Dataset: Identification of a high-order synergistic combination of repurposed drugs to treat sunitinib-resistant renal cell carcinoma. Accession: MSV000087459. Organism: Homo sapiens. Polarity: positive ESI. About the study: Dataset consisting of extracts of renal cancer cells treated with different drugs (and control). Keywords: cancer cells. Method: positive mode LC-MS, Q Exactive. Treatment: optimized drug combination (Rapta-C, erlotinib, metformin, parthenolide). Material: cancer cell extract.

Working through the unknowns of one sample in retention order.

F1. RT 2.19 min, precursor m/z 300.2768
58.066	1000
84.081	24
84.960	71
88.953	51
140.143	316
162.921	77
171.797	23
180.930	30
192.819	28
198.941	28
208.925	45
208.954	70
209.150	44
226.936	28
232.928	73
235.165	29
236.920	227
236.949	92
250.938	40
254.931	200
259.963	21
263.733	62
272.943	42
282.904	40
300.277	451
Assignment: Low-mass fragments fit 58.066 C3H8N+. No confident formula. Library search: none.

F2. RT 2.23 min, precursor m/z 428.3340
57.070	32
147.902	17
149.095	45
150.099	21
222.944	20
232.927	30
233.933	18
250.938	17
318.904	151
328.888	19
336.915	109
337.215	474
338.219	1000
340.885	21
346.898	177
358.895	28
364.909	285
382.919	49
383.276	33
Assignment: Tentative composition C27H43N2O2+. The selected precursor is its M+1 isotope peak.

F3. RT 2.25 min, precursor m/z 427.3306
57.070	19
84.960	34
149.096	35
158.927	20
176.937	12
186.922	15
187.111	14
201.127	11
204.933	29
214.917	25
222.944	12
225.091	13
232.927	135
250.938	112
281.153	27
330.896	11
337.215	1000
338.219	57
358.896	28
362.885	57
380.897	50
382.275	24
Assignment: C27H43N2O2+; most likely C27H42N2O2 as [M+H]+. No structure assigned. Much of the strong signal is not assigned to this ion.
